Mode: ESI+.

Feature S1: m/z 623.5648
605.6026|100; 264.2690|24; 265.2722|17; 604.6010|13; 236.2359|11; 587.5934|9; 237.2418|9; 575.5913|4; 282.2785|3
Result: Ion formula probably C39H75O5+. Some main peaks are unassigned, so the spectrum may be mixed. RT = 8.6 min

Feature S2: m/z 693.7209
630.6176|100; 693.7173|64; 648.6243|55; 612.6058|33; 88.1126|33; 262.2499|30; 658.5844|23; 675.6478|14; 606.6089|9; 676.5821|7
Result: Likely inorganic or metal-containing ion. A better scan would help confirm this. Estimated probability 0.78. RT = 8.7 min

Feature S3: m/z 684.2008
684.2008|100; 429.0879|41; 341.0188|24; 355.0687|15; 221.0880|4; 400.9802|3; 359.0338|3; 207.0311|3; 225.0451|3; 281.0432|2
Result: Likely siloxane background ion. Estimated probability 0.95. RT = 8.2 min

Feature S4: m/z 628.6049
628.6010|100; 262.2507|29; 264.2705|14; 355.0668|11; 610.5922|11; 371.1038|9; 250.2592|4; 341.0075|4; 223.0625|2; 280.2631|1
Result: Ion formula probably C42H78NO2+. RT = 8.2 min

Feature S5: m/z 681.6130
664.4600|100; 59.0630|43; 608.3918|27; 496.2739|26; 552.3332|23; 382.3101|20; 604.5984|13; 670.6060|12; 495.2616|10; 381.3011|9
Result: Ion formula C41H81N2O5+; adduct and structure open. Another ion of the same compound would help confirm this. RT = 8.5 min

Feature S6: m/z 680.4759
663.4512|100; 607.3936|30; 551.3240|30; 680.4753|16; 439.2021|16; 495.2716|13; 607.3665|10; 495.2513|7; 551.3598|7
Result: Likely Tris(2,4-di-tert-butylphenyl)phosphate, CC(C)(C)c1ccc(OP(=O)(Oc2ccc(C(C)(C)C)cc2C(C)(C)C)Oc2ccc(C(C)(C)C)cc2C(C)(C)C)c(C(C)(C)C)c1 or a close isomer (C42H63O4P, [M+NH4]+). Class: Organic phosphoric acids and derivatives. Estimated probability 0.77. RT = 8.7 min.
Structure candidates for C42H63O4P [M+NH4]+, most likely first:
- Tris(2,4-di-tert-butylphenyl)phosphate, CC(C)(C)c1ccc(OP(=O)(Oc2ccc(C(C)(C)C)cc2C(C)(C)C)Oc2ccc(C(C)(C)C)cc2C(C)(C)C)c(C(C)(C)C)c1, p=0.39
- tris(3,5-ditert-butylphenyl) phosphate, CC(C)(C)c1cc(OP(=O)(Oc2cc(C(C)(C)C)cc(C(C)(C)C)c2)Oc2cc(C(C)(C)C)cc(C(C)(C)C)c2)cc(C(C)(C)C)c1, p=0.04
- none of these, p=0.57
Fragment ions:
- 439.2021 = C26H32O4P+
- 607.3936 = C38H56O4P+
- 663.4512 = C42H64O4P+
- 680.4753 = C42H67NO4P+ (precursor)

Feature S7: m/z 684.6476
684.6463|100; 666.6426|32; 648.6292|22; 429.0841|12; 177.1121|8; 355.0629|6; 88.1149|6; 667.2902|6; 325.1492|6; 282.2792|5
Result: C42H86NO5+; most likely C42H85NO5 as [M+H]+. No structure assigned. Class: Sphingolipids. Estimated probability 0.81. RT = 8.5 min.
Fragment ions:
- 282.2792 = C18H36NO+
- 648.6292 = C42H82NO3+
- 666.6426 = C42H84NO4+
- 684.6463 = C42H86NO5+ (precursor)

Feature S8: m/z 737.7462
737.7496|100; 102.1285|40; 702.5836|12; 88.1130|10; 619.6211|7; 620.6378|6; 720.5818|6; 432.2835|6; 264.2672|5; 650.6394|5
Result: Low-mass fragments fit 102.1285 C6H16N+, 88.1130 C5H14N+. No confident formula. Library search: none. RT = 8.7 min

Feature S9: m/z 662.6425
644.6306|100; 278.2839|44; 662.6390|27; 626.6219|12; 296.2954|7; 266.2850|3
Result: Tentatively the lipid Cer 43:2;O2 (C43H83NO3, [M+H]+). Estimated probability 0.59. RT = 8.6 min.
Fragment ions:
- 278.2839 = C19H36N+
- 296.2954 = C19H38NO+
- 626.6219 = C43H80NO+
- 644.6306 = C43H82NO2+
- 662.6390 = C43H84NO3+ (precursor)

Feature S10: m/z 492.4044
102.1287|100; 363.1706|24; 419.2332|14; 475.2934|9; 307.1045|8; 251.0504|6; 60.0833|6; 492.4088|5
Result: Low-mass fragments fit 102.1287 C6H16N+. Candidate ion formulas, none certain: C30H54NO4+ (score 0.22, explains 45%). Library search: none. RT = 8.7 min

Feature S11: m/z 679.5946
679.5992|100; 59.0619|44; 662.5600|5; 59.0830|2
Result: Ion formula probably C41H79N2O5+. Another ion of the same compound would help confirm this. RT = 8.2 min

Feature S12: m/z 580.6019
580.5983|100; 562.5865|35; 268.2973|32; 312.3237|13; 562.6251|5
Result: Ion formula C38H78NO2+; adduct and structure open. A better scan would help confirm this. RT = 8.5 min

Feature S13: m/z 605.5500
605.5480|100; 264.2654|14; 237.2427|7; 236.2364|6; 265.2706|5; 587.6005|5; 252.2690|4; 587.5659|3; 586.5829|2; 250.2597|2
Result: Ion formula probably C39H73O4+. Another ion of the same compound would help confirm this. RT = 8.5 min

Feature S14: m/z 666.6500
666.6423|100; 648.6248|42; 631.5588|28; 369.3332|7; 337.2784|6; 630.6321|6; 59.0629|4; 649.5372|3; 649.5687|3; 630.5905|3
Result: Likely inorganic or metal-containing ion. A better scan would help confirm this. Estimated probability 0.76. RT = 8.3 min

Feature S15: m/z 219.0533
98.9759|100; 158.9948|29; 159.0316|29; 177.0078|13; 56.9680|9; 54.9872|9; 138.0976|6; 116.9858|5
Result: Likely metal adduct ion. Estimated probability 0.60. RT = 8.6 min

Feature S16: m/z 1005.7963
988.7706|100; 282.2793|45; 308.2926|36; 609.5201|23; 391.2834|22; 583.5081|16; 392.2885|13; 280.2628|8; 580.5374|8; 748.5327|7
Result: Ion formula probably C59H110N2O8P+. Estimated probability 0.56. RT = 8.4 min.
Fragment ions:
- 280.2628 = C18H34NO+
- 282.2793 = C18H36NO+
- 308.2926 = C20H38NO+
- 391.2834 = C24H39O4+
- 748.5327 = C43H75NO7P+
- 988.7706 = C59H107NO8P+

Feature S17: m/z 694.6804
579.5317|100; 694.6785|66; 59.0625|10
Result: Likely inorganic or metal-containing ion. Estimated probability 0.80. RT = 8.7 min

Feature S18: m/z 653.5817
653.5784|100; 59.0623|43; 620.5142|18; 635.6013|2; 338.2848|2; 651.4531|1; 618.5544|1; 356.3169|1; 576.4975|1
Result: Ion formula probably C39H77N2O5+. Another ion of the same compound would help confirm this. RT = 8.1 min

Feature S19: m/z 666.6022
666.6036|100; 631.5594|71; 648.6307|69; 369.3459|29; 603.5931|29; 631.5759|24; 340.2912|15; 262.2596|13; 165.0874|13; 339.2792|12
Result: Ion formula probably C41H80NO5+. A better scan would help confirm this. RT = 8.2 min

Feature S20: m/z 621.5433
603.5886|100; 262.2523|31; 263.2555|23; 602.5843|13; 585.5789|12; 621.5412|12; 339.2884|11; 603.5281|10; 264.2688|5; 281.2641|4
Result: Ion formula probably C39H73O5+. Some main peaks are unassigned, so the spectrum may be mixed. RT = 8.1 min

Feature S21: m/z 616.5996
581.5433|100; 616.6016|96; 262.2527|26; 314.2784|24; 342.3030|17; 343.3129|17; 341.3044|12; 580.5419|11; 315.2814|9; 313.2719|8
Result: Ion formula C41H78NO2+; adduct and structure open. A better scan would help confirm this. Some main peaks are unassigned, so the spectrum may be mixed. RT = 8.4 min

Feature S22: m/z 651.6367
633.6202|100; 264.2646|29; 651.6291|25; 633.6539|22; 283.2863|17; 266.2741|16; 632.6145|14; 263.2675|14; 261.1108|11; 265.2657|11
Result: Ion formula probably C41H83N2O3+. Another ion of the same compound would help confirm this. RT = 8.6 min

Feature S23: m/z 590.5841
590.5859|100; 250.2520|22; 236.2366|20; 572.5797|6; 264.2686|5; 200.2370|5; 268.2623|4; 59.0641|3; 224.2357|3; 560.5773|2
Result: Tentatively the lipid Cer 39:1;O2 (C39H77NO3, [M+H-H2O]+). Estimated probability 0.55. RT = 8.3 min.
Fragment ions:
- 200.2370 = C13H30N+
- 224.2357 = C15H30N+
- 236.2366 = C16H30N+
- 250.2520 = C17H32N+
- 264.2686 = C18H34N+
- 268.2623 = C17H34NO+
- 560.5773 = C38H74NO+
- 572.5797 = C39H74NO+
- 590.5859 = C39H76NO2+ (precursor)

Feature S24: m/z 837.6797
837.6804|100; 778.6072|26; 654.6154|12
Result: [M+Na]+ of SM 42:1;O2, C47H95N2O6P. Estimated probability 0.94. RT = 8.3 min.
Fragment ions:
- 778.6072 = C44H86NNaO6P+
- 837.6804 = C47H95N2NaO6P+ (precursor)

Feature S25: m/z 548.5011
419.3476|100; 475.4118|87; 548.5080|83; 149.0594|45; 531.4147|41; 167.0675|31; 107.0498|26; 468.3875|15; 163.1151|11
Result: Ion formula C35H66NO3+; adduct and structure open. A better scan would help confirm this. RT = 8.6 min

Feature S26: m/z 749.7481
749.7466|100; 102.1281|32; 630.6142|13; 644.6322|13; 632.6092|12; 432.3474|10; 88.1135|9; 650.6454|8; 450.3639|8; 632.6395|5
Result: Low-mass fragments fit 102.1281 C6H16N+. Candidate ion formulas, none certain: C48H97N2O3+ (score 0.09, explains 40%). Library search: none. RT = 8.6 min

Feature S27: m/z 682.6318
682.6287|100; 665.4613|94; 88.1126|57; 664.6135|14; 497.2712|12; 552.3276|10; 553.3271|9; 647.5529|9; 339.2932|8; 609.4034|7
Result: Ion formula C42H84NO5+; adduct and structure open. RT = 8.1 min

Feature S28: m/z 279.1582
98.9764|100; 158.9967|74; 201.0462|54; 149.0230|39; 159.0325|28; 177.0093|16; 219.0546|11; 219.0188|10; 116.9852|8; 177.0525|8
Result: Likely calcium adduct ion: CaC10H27N2O4+. Estimated probability 0.73. RT = 8.5 min

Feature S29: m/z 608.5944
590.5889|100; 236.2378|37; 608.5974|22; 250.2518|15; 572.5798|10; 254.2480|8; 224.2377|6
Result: Tentatively the lipid Cer 39:1;O2 (C39H77NO3, [M+H]+). Estimated probability 0.62. RT = 8.3 min.
Fragment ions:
- 224.2377 = C15H30N+
- 236.2378 = C16H30N+
- 250.2518 = C17H32N+
- 254.2480 = C16H32NO+
- 572.5798 = C39H74NO+
- 590.5889 = C39H76NO2+
- 608.5974 = C39H78NO3+ (precursor)

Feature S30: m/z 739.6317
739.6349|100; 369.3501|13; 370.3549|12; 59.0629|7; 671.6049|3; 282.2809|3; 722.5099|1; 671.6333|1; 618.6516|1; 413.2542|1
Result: Ion formula probably C47H83N2O4+. Another ion of the same compound would help confirm this. Estimated probability 0.55. RT = 8.6 min.
Fragment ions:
- 282.2809 = C18H36NO+
- 671.6049 = C43H79N2O3+
- 671.6333 = C45H83O3+
- 739.6349 = C47H83N2O4+ (precursor)

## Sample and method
Organism or sample type: Homo sapiens
Study design: Plasma lipidomics of patients with metabolic syndrome across several clinic visits, compared with control subjects. Pooled plasma, experiment pools and lipid standards serve as quality controls.
Time: visit 1
Material: plasma
Clinical group: metabolic syndrome
Dataset: Metabolomics Workbench ST000663 - GNPS - Metabolic Syndrome Plasma Lipidomics
MassIVE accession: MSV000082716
